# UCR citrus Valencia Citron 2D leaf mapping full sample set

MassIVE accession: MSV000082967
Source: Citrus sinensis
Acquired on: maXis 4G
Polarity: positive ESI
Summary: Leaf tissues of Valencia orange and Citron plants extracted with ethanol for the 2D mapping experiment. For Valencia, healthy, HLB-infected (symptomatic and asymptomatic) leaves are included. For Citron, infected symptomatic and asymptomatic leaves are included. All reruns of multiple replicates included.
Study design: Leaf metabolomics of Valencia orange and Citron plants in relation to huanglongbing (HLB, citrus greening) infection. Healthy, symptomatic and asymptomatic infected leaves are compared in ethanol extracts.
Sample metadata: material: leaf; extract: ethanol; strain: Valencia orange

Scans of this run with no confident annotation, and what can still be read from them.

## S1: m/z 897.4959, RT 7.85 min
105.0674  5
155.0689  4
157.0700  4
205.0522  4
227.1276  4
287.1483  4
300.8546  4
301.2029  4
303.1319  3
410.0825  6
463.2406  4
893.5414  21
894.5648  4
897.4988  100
No formula scored well. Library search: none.

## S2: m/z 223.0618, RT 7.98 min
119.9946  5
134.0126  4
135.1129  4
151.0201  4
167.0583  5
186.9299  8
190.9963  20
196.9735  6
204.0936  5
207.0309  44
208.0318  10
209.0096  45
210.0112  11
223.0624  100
Reads as siloxane background ion. A better scan would help confirm this. (p = 0.93)

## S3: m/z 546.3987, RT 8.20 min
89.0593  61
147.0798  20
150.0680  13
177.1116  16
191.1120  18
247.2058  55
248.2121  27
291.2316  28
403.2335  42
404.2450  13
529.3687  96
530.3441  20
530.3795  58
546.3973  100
Likely formula C29H52O8 ([M+NH4]+, ion C29H56NO8+). (p = 0.75).
Annotated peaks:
546.3973: C29H56NO8+ (precursor)
529.3687: C29H53O8+ loss of NH3
403.2335: C20H35O8+ loss of C9H21N
291.2316: C19H31O2+
247.2058: C17H27O+
147.0798: C10H11O+
Possible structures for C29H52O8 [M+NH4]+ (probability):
38% CCCCCCCCCc1ccc(OCCOCCOCCOCCOCCOCCOCCO)cc1
5% CCCCCCCCCc1ccccc1OCCOCCOCCOCCOCCOCCOCCO
4% CC(C)CCCCCCc1ccccc1OCCOCCOCCOCCOCCOCCOCCO
53% other

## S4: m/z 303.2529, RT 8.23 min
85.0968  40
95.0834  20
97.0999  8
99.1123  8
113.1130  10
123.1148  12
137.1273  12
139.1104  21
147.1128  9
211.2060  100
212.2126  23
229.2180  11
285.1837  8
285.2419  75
Probably MG 14:0, C17H34O4, as [M+H]+. (p = 0.89).
Annotated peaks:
285.2419: C17H33O3+ loss of H2O
211.2060: C14H27O+ loss of C3H8O3
139.1104: C9H15O+ loss of C8H20O3
97.0999: C7H13+

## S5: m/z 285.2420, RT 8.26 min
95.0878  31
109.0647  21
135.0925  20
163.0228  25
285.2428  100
Ion formula probably C17H33O3+.

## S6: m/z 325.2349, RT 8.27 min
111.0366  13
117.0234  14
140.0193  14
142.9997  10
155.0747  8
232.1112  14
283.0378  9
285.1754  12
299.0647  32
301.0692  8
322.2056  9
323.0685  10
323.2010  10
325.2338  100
Composition C17H34NaO4+; not identified further. This ion alone may not settle the call. Some main peaks are unassigned, so the spectrum may be mixed.

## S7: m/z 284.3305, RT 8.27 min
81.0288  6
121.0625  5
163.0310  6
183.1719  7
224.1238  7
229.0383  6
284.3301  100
Ion formula probably C19H42N+.

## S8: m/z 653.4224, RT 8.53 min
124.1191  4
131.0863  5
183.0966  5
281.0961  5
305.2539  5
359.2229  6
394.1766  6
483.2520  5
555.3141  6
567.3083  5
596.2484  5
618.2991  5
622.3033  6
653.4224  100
Ion formula probably C34H62NaO10+. This ion alone may not settle the call.

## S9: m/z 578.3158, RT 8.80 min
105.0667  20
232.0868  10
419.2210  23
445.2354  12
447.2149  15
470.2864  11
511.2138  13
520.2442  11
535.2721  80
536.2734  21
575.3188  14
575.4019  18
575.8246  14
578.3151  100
No formula scored well. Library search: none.

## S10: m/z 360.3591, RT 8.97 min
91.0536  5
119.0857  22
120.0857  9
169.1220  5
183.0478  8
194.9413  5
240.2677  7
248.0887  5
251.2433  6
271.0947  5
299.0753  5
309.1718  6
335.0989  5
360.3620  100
Ion formula probably C25H46N+. A better scan would help confirm this.

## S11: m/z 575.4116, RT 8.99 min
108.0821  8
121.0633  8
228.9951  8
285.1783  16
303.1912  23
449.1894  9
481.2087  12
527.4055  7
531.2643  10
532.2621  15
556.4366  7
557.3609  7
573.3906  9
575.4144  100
Neutral losses: CH4S to 527.4055. No formula scored well. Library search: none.

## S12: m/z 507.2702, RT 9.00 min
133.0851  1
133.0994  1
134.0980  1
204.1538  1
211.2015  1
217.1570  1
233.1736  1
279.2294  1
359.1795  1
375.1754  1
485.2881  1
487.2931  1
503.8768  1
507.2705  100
Ion formula probably C29H40NaO6+. This ion alone may not settle the call. (p = 0.71).
Annotated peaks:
507.2705: C29H40NaO6+ (precursor)
375.1754: C19H28NaO6+ loss of C10H12
359.1795: C19H28NaO5+ loss of C10H12O
233.1736: C12H25O4+

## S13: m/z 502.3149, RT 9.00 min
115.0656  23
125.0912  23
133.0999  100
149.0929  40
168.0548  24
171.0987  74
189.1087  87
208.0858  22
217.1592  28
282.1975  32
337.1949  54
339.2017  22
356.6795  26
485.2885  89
Ion formula probably C29H44NO6+. This ion alone may not settle the call. Some main peaks are unassigned, so the spectrum may be mixed.

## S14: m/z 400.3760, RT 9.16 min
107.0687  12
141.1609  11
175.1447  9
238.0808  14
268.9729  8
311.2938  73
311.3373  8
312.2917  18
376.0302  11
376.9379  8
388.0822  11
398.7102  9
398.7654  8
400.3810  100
Ion formula probably C24H50NO3+. A better scan would help confirm this.

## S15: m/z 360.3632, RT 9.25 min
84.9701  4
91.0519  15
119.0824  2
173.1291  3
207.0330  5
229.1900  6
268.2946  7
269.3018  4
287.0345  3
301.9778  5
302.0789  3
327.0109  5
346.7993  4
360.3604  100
Composition C25H46N+; not identified further.

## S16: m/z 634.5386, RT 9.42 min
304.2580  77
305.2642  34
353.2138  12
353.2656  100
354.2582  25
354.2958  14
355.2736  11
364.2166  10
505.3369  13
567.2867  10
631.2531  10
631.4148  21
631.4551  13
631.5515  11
Ion formula probably C39H72NO5+. (p = 0.86).
Annotated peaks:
353.2656: C21H37O4+

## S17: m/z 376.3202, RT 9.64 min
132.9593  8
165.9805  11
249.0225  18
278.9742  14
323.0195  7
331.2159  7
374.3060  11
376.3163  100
Ion formula probably C24H42NO2+.

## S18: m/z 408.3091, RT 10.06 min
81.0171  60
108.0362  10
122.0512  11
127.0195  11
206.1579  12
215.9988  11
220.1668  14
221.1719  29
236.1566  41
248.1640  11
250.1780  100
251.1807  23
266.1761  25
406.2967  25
Ranked ion formulas (unconfirmed): C24H42NO4+ 0.25. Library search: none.

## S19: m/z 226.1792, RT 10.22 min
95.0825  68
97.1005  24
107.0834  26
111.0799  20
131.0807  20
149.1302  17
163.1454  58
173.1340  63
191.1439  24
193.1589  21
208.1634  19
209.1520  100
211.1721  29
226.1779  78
Composition C13H24NO2+; not identified further. Some main peaks are unassigned, so the spectrum may be mixed.

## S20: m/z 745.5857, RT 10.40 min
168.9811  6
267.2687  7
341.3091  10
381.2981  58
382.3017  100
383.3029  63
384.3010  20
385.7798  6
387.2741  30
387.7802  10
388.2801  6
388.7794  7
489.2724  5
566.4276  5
Ranked ion formulas (unconfirmed): C41H82N2O7P+ 0.17. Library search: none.

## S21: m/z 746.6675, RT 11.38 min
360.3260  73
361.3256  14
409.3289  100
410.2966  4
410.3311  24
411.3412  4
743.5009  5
Ion formula probably C47H88NO5+. (p = 0.79).
Annotated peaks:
409.3289: C25H45O4+
360.3260: C24H42NO+

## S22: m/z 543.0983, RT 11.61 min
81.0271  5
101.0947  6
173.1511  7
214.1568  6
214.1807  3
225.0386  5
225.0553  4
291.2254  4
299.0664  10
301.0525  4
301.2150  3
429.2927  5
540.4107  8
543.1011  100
No formula scored well. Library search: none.

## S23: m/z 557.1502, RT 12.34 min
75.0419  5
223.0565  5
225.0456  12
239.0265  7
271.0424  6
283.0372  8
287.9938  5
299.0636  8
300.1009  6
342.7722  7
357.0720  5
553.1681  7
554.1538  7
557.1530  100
No formula scored well. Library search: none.

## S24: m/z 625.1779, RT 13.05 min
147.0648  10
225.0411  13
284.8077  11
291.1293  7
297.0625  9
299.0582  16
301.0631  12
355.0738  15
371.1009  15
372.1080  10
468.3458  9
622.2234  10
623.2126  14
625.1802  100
No formula scored well. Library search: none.

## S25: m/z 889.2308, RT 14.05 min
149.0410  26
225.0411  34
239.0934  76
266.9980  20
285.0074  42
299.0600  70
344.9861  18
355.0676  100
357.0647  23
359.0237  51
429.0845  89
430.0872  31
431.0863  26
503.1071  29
Reads as siloxane background ion. (p = 0.95)
